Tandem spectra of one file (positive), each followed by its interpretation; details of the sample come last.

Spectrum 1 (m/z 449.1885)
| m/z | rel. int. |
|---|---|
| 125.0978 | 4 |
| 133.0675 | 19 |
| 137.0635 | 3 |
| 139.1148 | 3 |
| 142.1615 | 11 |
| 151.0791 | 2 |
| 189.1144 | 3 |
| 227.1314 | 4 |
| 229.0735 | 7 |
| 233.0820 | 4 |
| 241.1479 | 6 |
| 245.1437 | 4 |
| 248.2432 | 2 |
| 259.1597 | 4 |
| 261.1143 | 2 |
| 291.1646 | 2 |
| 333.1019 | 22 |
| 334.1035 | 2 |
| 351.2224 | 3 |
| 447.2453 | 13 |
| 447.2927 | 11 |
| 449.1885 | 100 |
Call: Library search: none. Formula: undetermined. Elutes at 303 s.

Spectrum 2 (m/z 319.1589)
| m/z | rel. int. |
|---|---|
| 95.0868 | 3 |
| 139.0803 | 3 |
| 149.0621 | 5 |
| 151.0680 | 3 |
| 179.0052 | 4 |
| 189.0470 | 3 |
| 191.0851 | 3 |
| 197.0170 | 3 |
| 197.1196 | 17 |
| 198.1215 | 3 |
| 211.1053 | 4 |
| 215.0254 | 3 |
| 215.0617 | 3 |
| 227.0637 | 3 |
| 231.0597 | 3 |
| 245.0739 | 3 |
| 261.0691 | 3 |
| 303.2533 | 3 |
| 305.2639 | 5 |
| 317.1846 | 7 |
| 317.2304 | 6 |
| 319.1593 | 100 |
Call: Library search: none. Formula: undetermined. Small ions: 95.0868 C7H11+. Elutes at 303 s.

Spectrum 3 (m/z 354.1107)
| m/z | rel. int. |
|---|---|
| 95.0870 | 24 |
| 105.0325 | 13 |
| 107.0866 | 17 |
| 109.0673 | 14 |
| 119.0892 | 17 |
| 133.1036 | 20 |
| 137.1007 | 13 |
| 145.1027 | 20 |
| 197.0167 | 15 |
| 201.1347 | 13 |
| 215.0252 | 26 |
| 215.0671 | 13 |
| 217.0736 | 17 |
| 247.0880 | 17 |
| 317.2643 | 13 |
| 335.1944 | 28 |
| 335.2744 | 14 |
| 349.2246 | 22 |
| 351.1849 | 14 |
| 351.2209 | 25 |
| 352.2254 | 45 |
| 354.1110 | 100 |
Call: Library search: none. Formula: undetermined. Small ions: 107.0866 C8H11+, 95.0870 C7H11+. Elutes at 308 s.

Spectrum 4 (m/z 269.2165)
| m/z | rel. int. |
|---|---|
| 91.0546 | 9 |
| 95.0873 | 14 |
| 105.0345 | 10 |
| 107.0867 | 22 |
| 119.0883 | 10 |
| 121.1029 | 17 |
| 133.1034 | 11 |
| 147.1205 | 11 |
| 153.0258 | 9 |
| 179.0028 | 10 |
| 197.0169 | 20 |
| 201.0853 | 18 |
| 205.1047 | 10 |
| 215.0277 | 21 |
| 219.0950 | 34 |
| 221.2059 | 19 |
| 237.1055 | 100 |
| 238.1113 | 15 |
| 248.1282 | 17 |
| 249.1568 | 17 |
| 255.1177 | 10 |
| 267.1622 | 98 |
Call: Probably not a sample metabolite as such: calcium adduct ion, CaC15H33O+. (p = 0.51). Elutes at 309 s.

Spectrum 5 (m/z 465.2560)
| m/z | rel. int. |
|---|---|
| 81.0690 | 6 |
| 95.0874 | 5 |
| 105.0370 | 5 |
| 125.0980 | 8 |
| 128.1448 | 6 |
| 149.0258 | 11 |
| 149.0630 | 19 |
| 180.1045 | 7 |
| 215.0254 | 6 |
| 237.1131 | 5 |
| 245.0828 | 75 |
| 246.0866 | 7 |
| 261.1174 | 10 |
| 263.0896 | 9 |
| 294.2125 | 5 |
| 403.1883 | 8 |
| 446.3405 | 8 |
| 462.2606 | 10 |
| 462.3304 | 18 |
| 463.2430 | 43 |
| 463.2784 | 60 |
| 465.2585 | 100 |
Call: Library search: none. Formula: undetermined. Small ions: 128.1448 C8H18N+, 125.0980 C8H13O+, 95.0874 C7H11+. Elutes at 309 s.

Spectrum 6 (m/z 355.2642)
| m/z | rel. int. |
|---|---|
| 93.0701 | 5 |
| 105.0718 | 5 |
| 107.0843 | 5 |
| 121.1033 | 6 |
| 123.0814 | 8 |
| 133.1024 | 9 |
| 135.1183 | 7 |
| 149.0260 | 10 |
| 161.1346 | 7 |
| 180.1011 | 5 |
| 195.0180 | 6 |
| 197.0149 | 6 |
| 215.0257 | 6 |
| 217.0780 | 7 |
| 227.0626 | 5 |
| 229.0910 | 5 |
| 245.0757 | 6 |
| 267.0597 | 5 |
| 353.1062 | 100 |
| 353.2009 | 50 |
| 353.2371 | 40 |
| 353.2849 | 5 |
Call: The ion is C24H35O2+. This scan alone may not settle the call. Much of the strong signal is not assigned to this ion. Elutes at 314 s.

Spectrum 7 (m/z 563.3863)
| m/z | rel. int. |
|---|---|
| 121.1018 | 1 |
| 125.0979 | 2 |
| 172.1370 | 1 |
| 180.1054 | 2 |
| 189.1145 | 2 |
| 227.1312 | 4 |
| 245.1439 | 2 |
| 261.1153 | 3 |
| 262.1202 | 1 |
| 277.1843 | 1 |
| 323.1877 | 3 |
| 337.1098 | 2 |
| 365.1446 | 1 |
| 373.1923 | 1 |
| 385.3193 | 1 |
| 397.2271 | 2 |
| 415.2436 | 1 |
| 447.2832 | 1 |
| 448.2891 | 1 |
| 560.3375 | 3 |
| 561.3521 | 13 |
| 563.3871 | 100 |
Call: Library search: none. Formula: undetermined. Small ions: 125.0979 C8H13O+, 121.1018 C9H13+. Elutes at 317 s.

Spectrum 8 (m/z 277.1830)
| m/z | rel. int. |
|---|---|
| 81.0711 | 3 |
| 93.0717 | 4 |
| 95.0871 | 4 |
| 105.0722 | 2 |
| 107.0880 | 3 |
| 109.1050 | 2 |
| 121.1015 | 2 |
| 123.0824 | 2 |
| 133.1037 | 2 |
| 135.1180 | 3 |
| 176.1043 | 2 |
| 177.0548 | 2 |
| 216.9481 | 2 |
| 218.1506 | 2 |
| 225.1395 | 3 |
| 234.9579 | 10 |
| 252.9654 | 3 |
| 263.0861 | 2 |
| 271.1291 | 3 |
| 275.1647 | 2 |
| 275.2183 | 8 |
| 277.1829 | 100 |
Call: Tentative composition C17H25O3+. This scan alone may not settle the call. Elutes at 320 s.

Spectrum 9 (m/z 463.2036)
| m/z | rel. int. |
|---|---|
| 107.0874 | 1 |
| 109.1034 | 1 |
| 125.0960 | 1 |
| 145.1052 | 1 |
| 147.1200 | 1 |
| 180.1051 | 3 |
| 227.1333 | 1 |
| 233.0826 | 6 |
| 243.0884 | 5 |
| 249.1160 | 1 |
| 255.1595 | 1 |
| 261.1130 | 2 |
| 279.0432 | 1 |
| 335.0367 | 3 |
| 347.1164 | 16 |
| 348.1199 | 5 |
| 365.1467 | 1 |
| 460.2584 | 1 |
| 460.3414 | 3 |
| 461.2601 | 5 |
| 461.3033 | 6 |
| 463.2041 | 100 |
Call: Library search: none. Formula: undetermined. Small ions: 107.0874 C8H11+. Elutes at 320 s.

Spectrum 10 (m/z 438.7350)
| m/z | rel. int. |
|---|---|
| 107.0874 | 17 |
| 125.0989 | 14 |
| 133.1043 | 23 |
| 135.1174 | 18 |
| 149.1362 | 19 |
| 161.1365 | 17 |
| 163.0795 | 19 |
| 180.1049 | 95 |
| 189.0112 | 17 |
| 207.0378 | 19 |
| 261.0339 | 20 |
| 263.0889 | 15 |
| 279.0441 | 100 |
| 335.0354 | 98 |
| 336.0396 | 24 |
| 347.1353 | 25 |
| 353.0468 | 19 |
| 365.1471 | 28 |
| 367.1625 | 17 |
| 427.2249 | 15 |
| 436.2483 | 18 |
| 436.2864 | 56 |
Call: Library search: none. Formula: undetermined. Small ions: 107.0874 C8H11+. Elutes at 322 s.

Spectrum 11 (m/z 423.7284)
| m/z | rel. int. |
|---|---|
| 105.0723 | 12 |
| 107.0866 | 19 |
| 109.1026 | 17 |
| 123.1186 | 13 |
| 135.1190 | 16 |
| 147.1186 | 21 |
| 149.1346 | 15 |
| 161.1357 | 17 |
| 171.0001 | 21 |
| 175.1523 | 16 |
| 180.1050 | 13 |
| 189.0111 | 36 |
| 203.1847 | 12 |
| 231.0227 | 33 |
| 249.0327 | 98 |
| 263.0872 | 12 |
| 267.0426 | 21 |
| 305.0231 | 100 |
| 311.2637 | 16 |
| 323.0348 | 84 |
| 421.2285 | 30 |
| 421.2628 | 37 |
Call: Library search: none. Formula: undetermined. Small ions: 149.1346 C11H17+, 123.1186 C9H15+, 109.1026 C8H13+, 107.0866 C8H11+. Elutes at 324 s.

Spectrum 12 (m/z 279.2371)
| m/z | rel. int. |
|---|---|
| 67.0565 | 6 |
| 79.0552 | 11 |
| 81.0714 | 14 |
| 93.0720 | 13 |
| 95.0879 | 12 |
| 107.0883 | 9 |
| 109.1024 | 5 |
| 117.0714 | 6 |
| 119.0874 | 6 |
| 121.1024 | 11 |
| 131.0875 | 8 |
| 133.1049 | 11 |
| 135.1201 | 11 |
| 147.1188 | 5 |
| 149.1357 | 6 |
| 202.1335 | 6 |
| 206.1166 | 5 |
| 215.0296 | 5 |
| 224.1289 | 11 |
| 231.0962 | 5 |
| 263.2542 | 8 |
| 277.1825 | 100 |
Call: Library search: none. Formula: undetermined. Small ions: 79.0552 C6H7+. Elutes at 324 s.

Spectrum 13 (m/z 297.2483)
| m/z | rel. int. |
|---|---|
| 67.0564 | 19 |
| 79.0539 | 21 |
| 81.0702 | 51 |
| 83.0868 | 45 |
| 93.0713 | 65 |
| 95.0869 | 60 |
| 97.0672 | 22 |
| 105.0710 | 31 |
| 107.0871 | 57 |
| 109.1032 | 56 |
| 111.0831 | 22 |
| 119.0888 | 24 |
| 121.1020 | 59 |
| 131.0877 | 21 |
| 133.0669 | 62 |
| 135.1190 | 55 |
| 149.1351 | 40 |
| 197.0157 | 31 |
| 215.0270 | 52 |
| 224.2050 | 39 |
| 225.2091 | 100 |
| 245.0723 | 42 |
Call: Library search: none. Formula: undetermined. Small ions: 95.0869 C7H11+, 93.0713 C7H9+, 83.0868 C6H11+. Elutes at 328 s.

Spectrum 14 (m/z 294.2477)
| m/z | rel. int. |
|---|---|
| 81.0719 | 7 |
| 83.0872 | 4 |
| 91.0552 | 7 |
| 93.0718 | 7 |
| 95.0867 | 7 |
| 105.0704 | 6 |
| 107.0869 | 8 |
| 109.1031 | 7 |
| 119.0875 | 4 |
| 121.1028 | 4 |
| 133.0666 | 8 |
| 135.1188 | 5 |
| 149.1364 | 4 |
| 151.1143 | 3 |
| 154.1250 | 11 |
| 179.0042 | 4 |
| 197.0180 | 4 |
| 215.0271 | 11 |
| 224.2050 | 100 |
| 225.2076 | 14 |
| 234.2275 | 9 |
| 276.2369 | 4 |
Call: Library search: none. Formula: undetermined. Small ions: 135.1188 C10H15+, 109.1031 C8H13+, 93.0718 C7H9+. Elutes at 329 s.

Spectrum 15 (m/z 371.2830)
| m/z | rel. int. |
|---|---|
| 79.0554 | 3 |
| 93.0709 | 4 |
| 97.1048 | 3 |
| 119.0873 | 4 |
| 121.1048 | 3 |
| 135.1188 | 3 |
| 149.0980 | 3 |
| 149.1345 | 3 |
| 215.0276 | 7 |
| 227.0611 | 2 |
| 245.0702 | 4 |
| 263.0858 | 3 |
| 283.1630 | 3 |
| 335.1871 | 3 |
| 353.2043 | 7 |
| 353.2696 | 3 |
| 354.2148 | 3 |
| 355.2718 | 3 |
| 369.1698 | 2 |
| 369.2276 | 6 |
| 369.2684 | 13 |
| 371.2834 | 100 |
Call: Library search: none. Formula: undetermined. Precursor loses H2O to 353.2696. Small ions: 149.1345 C11H17+, 135.1188 C10H15+, 93.0709 C7H9+, 79.0554 C6H7+. Elutes at 331 s.

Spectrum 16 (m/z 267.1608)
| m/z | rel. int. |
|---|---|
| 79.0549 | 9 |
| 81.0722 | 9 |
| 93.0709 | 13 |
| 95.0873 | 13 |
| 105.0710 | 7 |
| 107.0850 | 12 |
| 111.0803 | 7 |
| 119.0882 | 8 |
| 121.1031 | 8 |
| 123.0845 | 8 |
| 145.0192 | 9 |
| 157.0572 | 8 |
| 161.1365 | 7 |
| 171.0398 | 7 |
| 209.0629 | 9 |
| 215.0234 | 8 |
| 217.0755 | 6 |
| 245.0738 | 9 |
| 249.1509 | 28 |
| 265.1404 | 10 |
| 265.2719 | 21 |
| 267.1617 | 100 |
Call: Ion C15H23O4+, likely [M+H]+ of C15H22O4; structure open. Elutes at 331 s.

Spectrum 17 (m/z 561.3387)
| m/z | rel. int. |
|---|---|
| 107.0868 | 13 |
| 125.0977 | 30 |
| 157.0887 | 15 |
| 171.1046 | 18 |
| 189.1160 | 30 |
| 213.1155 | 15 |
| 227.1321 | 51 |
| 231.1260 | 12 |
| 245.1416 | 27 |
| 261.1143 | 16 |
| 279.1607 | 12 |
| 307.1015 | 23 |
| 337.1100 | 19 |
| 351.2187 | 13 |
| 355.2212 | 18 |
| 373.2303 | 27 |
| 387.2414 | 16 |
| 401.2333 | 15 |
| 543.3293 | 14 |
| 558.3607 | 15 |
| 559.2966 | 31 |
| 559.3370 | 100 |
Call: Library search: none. Formula: undetermined. Precursor loses H2O to 543.3293. Small ions: 107.0868 C8H11+. Elutes at 332 s.

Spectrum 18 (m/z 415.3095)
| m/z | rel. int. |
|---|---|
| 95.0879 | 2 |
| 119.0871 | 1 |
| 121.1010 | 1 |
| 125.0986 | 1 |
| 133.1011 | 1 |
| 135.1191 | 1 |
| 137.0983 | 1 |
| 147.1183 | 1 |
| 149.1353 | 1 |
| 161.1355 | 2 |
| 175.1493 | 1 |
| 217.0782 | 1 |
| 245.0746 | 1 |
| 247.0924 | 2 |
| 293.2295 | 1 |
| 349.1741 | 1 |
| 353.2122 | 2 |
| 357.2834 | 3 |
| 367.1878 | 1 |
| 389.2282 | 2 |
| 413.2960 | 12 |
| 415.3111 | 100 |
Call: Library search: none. Formula: undetermined. Elutes at 333 s.

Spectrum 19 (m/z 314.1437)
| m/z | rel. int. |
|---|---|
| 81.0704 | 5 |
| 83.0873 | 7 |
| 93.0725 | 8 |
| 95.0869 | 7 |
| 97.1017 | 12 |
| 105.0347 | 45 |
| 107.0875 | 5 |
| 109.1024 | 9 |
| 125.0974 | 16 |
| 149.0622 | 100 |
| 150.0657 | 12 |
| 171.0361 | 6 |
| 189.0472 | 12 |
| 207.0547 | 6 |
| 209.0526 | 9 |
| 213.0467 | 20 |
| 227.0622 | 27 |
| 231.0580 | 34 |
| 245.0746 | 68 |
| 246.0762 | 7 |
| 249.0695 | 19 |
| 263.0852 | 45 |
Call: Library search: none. Formula: undetermined. Small ions: 109.1024 C8H13+, 107.0875 C8H11+, 97.1017 C7H13+, 95.0869 C7H11+, 83.0873 C6H11+. Elutes at 334 s.

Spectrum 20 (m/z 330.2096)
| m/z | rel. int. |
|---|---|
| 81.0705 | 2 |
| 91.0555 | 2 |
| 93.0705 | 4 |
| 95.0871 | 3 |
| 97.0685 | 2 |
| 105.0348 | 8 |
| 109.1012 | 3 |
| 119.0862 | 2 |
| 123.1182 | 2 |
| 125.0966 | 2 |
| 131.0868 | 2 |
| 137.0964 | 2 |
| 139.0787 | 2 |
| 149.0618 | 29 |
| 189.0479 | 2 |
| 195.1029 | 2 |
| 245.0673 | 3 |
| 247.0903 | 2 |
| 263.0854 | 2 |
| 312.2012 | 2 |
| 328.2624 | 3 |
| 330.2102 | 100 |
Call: Tentative composition C20H28NO3+. Elutes at 335 s.

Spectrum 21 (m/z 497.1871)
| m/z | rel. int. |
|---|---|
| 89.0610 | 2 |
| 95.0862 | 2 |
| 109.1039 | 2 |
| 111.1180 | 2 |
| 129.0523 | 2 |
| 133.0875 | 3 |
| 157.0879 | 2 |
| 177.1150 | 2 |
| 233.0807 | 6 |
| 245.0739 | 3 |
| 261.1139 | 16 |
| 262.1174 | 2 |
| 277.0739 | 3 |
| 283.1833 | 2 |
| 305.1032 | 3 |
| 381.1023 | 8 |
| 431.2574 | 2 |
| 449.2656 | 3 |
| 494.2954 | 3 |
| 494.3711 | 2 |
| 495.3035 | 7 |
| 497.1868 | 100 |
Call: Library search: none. Formula: undetermined. Small ions: 111.1180 C8H15+, 95.0862 C7H11+, 89.0610 C4H9O2+. Elutes at 335 s.

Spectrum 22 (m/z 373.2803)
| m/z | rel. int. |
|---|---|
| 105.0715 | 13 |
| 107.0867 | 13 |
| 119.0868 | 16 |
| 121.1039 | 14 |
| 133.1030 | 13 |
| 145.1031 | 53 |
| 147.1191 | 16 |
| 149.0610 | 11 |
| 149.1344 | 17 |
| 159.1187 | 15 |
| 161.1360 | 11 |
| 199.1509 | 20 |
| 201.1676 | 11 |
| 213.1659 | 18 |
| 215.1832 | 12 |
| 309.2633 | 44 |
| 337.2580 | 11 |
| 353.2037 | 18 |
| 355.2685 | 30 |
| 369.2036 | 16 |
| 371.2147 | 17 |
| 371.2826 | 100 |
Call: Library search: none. Formula: undetermined. Precursor loses H2O to 355.2685, 2 H2O to 337.2580, CH2O2 + H2O to 309.2633. Small ions: 149.1344 C11H17+, 107.0867 C8H11+. Elutes at 339 s.

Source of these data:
Organism: Homo sapiens
Acquired on: impact
Method: C18 RP-UHPLC, positive mode, Bruker Maxis Impact
Material: Urine
Project: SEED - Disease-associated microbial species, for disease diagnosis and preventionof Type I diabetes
